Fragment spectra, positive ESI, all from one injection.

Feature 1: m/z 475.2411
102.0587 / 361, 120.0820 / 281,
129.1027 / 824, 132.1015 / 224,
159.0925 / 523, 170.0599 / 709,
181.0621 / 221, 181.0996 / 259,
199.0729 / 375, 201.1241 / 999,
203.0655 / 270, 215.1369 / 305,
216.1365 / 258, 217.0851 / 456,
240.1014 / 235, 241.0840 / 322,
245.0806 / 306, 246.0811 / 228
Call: Low-mass fragments fit 120.0820 C8H10N+. It comes off at 3.1 min.

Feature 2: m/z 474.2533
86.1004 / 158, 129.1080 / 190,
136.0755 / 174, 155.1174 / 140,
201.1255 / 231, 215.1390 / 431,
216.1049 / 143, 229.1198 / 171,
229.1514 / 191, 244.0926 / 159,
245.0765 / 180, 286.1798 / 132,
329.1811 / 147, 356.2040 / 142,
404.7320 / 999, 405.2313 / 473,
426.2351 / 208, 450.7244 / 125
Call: C20H36N5O8+; most likely C20H35N5O8 as [M+H]+. No structure assigned. A better scan would help confirm this. It comes off at 2.9 min.
Peak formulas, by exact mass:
  136.0755 = C8H10NO+
  155.1174 = C8H15N2O+
  215.1390 = C10H19N2O3+
  229.1198 = C10H17N2O4+
  244.0926 = C9H14N3O5+
  245.0765 = C9H13N2O6+
  286.1798 = C18H24NO2+ loss of C2H12N4O6
  329.1811 = C14H25N4O5+ loss of C6H11NO3
  356.2040 = C13H30N3O8+ loss of C7H6N2
  426.2351 = C19H32N5O6+ loss of CH4O2

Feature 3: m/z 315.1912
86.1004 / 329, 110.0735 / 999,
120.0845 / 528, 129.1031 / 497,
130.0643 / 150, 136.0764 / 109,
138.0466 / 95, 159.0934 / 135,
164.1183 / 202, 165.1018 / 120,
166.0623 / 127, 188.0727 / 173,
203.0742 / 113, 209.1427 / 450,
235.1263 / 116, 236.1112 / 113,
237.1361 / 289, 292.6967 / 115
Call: Ion formula probably C15H27N2O5+. A better scan would help confirm this. It comes off at 3.0 min.
Peak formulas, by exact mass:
  129.1031 = C6H13N2O+ loss of C9H14O4
  130.0643 = C9H8N+ loss of C6H19NO5
  136.0764 = C8H10NO+ loss of C7H17NO4
  165.1018 = C9H13N2O+ loss of C6H14O4

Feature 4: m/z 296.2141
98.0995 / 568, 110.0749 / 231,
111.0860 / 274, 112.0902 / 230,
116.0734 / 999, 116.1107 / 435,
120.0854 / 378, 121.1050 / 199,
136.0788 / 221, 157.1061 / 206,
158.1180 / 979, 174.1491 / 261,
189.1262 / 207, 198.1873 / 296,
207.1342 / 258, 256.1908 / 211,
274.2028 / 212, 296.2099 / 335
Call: Not annotated. It comes off at 3.0 min.

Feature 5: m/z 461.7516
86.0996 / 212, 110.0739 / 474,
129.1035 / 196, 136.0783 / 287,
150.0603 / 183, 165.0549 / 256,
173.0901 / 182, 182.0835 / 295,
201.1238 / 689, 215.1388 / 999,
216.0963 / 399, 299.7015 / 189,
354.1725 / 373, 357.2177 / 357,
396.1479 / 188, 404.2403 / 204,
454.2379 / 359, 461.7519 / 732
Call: Precursor loses C6H10O5 to 299.7015. Low-mass fragments fit 129.1035 C6H13N2O+. It comes off at 3.1 min.

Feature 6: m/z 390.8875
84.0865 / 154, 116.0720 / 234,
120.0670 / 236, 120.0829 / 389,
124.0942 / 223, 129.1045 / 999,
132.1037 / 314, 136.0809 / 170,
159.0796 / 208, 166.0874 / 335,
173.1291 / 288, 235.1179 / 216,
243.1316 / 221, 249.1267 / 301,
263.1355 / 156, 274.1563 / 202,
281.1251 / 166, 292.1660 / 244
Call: Low-mass fragments fit 116.0720 C5H10NO2+. It comes off at 3.1 min.

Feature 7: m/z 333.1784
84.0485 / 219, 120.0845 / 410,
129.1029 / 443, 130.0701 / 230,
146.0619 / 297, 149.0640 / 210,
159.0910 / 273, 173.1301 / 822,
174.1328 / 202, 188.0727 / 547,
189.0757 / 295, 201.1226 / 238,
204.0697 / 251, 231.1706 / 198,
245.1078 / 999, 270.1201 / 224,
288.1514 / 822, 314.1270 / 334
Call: Ion formula probably C16H26N2NaO4+. A better scan would help confirm this. Much of the strong signal is not assigned to this ion. It comes off at 3.0 min.

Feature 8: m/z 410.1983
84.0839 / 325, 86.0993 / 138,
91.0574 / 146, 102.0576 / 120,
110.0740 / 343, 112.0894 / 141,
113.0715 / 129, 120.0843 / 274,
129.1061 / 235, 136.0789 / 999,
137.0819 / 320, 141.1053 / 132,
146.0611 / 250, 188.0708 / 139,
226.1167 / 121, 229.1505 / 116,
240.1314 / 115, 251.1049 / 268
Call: Low-mass fragments fit 113.0715 C5H9N2O+. It comes off at 3.3 min.

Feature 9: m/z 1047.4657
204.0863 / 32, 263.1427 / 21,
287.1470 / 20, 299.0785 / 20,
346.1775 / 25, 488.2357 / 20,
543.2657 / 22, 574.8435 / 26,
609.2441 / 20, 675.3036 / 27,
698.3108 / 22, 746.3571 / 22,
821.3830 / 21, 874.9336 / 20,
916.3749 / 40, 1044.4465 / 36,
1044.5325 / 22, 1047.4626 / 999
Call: Ion formula probably C46H67N10O18+. Another ion of the same compound would help confirm this. It comes off at 3.5 min.
Peak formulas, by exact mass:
  204.0863 = C8H14NO5+
  263.1427 = C19H19O+
  1047.4626 = C46H67N10O18+ precursor

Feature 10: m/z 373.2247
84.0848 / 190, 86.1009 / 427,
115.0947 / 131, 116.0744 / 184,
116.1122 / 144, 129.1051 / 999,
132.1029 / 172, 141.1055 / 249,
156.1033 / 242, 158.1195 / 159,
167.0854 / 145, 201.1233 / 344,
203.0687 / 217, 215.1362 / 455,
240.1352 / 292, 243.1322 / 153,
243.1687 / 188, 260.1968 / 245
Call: Low-mass fragments fit 156.1033 C8H14NO2+, 132.1029 C6H14NO2+. It comes off at 2.9 min.

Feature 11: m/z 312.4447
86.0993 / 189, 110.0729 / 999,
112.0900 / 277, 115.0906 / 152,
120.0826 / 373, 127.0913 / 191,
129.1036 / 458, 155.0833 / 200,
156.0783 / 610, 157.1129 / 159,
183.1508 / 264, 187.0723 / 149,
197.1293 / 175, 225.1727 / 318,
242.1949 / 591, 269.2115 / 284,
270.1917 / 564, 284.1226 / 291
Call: No confident match or formula. It comes off at 3.4 min.

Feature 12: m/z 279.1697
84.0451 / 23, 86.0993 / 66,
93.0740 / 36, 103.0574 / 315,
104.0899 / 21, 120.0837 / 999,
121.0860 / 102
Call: Composition C15H23N2O3+; not identified further. A better scan would help confirm this. Much of the strong signal is not assigned to this ion. It comes off at 3.3 min.

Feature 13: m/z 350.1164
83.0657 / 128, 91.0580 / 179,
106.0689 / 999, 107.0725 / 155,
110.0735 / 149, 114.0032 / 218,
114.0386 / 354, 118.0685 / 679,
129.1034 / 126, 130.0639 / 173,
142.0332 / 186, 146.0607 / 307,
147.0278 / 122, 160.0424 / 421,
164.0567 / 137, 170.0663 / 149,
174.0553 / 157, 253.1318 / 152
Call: Likely Ampicillin, CC1(C)SC2C(NC(=O)C(N)c3ccccc3)C(=O)N2C1C(=O)O or a close isomer (C16H19N3O4S, [M+H]+). It comes off at 3.1 min.
Peak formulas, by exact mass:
  91.0580 = C4H11S+
  106.0689 = C4H12NS+
  114.0386 = C5H8NS+
  118.0685 = C5H12NS+
  129.1034 = C6H13N2O+
  142.0332 = C6H8NOS+
  146.0607 = C9H8NO+
  160.0424 = C6H10NO2S+ loss of C10H10N2O2
  174.0553 = C10H8NO2+ loss of C6H12N2O2S
Ranked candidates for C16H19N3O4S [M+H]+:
  Ampicillin, CC1(C)SC2C(NC(=O)C(N)c3ccccc3)C(=O)N2C1C(=O)O 0.78
  CC1(C(=O)O)CSC2C(NC(=O)C(N)c3ccccc3)C(=O)N2C1 0.05
  CC1(C)SC(=O)C(NC(=O)C(N)c2ccccc2)=CNC1C(=O)O 0.05
  other 0.12

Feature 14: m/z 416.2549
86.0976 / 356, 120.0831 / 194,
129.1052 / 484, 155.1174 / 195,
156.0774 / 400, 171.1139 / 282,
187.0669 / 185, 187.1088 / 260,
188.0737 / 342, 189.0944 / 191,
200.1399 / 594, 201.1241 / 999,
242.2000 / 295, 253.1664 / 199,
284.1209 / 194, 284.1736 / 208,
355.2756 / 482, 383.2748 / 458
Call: Low-mass fragments fit 86.0976 C5H12N+. It comes off at 3.4 min.

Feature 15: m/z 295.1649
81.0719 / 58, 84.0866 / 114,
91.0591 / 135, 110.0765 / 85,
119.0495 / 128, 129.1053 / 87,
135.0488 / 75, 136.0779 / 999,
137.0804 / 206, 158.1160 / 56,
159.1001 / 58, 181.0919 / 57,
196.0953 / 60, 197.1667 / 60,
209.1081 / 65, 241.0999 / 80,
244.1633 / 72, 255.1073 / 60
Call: Composition C15H23N2O4+; not identified further. Much of the strong signal is not assigned to this ion. It comes off at 3.0 min.

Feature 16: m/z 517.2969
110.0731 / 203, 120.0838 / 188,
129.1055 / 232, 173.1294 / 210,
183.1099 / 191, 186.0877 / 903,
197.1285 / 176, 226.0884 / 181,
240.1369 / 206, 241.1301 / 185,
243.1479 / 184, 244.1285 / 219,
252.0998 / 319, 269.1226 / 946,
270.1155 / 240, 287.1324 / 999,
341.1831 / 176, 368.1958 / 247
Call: Ion formula probably C22H41N6O8+. It comes off at 3.1 min.
Peak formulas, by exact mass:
  173.1294 = C8H17N2O2+
  183.1099 = C4H15N4O4+
  186.0877 = C7H12N3O3+
  197.1285 = C10H17N2O2+
  244.1285 = C10H18N3O4+
  287.1324 = C6H19N6O7+
  341.1831 = C15H25N4O5+ loss of C7H16N2O3
Ranked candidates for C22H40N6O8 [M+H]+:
  CC(C)CC(NC(=O)C(NC(=O)C(NC(=O)C(CC(N)=O)NC(=O)C(C)N)C(C)O)C(C)C)C(=O)O 0.15
  CC(C)CC(NC(=O)C(CC(=O)O)NC(=O)C(C)N)C(=O)NC(C)C(=O)NC(CCCCN)C(=O)O 0.05
  other 0.80

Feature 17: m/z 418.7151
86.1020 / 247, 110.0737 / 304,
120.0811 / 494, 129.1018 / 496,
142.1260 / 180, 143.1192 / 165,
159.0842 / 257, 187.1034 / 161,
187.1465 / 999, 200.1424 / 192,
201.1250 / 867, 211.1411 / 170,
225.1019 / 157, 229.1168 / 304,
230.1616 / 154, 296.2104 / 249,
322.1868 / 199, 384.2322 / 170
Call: Low-mass fragments fit 143.1192 C7H15N2O+, 120.0811 C8H10N+. It comes off at 3.1 min.

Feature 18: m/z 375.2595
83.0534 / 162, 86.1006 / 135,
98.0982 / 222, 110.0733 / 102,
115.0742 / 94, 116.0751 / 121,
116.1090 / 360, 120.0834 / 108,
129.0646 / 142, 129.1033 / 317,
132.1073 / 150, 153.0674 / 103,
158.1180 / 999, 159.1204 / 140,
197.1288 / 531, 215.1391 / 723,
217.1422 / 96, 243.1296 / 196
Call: Low-mass fragments fit 129.1033 C6H13N2O+. It comes off at 3.4 min.

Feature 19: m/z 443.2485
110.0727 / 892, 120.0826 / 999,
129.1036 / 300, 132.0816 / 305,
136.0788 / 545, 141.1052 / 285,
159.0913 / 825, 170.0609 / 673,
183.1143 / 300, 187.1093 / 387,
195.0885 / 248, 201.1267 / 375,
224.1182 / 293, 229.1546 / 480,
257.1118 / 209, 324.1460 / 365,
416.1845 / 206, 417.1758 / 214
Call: Low-mass fragments fit 132.0816 C9H10N+, 129.1036 C6H13N2O+. It comes off at 3.3 min.

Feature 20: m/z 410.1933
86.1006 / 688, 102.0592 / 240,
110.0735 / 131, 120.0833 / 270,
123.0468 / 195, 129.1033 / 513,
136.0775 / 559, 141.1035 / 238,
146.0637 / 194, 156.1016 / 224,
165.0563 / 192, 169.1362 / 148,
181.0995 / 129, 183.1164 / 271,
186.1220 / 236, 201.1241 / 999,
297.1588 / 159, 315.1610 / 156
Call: C19H28N3O7+; most likely C19H27N3O7 as [M+H]+. No structure assigned. It comes off at 3.1 min.
Peak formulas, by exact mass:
  129.1033 = C6H13N2O+
  141.1035 = C7H13N2O+
  156.1016 = C8H14NO2+
  183.1164 = C14H15+
  201.1241 = C9H17N2O3+
  297.1588 = C18H21N2O2+ loss of CH7NO5
Ranked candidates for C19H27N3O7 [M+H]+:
  Leu-Asp-Tyr, CC(C)CC(N)C(=O)NC(CC(=O)O)C(=O)NC(Cc1ccc(O)cc1)C(=O)O 0.21
  Asp-Leu-Tyr, CC(C)CC(NC(=O)C(N)CC(=O)O)C(=O)NC(Cc1ccc(O)cc1)C(=O)O 0.12
  Asp-Ile-Tyr, CCC(C)C(NC(=O)C(N)CC(=O)O)C(=O)NC(Cc1ccc(O)cc1)C(=O)O 0.09
  Ile-Asp-Tyr, CCC(C)C(N)C(=O)NC(CC(=O)O)C(=O)NC(Cc1ccc(O)cc1)C(=O)O 0.04
  Glu-Val-Tyr, CC(C)C(NC(=O)C(N)CCC(=O)O)C(=O)NC(Cc1ccc(O)cc1)C(=O)O 0.04
  other 0.50

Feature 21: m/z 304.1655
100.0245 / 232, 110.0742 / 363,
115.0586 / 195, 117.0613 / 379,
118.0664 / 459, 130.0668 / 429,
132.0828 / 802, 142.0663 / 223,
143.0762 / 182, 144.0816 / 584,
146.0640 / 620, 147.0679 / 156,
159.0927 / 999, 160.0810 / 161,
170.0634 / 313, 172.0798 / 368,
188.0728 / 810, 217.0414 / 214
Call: Tentatively Val-trp, CC(C)C(N)C(=O)NC(Cc1c[nH]c2ccccc12)C(=O)O or a related isomer (C16H21N3O3, [M+H]+). Much of the strong signal is not assigned to this ion. It comes off at 3.2 min.

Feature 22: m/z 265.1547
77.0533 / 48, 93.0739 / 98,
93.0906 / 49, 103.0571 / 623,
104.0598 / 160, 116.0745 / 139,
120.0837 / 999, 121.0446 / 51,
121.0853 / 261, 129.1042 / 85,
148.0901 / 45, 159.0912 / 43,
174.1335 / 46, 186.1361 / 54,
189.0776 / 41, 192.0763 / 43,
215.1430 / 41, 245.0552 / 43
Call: Composition C14H21N2O3+; not identified further. A better scan would help confirm this. Much of the strong signal is not assigned to this ion. It comes off at 3.0 min.

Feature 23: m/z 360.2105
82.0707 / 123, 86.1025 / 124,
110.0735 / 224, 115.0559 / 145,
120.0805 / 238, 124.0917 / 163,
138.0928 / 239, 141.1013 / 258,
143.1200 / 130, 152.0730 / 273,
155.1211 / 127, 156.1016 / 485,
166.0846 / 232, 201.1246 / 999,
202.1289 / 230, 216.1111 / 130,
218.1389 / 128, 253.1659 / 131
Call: Ion formula probably C16H30N3O6+. A better scan would help confirm this. It comes off at 3.4 min.
Peak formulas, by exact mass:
  120.0805 = C8H10N+
  141.1013 = C7H13N2O+
  156.1016 = C8H14NO2+
  201.1246 = C9H17N2O3+ loss of C7H13NO3
  218.1389 = C10H20NO4+ loss of C6H10N2O2
  253.1659 = C11H25O6+ loss of C5H5N3
Ranked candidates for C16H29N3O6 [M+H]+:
  Asp-Ile-Leu, CCC(C)C(NC(=O)C(N)CC(=O)O)C(=O)NC(CC(C)C)C(=O)O 0.09
  Asp-Leu-Leu, CC(C)CC(NC(=O)C(CC(C)C)NC(=O)C(N)CC(=O)O)C(=O)O 0.07
  Asp-Ile-Ile, CCC(C)C(NC(=O)C(NC(=O)C(N)CC(=O)O)C(C)CC)C(=O)O 0.06
  Leu-Asp-Leu, CC(C)CC(N)C(=O)NC(CC(=O)O)C(=O)NC(CC(C)C)C(=O)O 0.05
  other 0.73

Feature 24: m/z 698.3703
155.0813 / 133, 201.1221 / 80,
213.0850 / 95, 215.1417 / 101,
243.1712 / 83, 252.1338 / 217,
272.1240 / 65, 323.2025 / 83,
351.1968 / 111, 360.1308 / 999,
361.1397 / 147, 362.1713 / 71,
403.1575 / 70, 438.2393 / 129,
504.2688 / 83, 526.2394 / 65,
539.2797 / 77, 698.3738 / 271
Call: Ion formula probably C31H52N7O11+. A better scan would help confirm this. It comes off at 3.4 min.
Peak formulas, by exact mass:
  155.0813 = C7H11N2O2+
  243.1712 = C12H23N2O3+
  252.1338 = C12H18N3O3+
  526.2394 = C24H36N3O10+ loss of C7H16N4O
  698.3738 = C31H52N7O11+ precursor

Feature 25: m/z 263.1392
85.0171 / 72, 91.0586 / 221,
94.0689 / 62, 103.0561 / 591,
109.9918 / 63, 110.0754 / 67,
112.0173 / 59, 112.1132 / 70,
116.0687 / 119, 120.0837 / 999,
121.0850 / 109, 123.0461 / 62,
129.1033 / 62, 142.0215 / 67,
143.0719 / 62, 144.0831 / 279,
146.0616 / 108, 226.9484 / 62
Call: C14H19N2O3+; most likely C14H18N2O3 as [M+H]+. No structure assigned. Much of the strong signal is not assigned to this ion. It comes off at 2.7 min.

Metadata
Sample origin: Homo sapiens
Mass spectrometer: maXis
Extract: ethyl acetate and methanol
Method: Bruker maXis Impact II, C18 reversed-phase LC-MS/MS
Material: sputum
Clinical group: cystic fibrosis
Dataset: Longitudinal CF Sputum Samples
Accession: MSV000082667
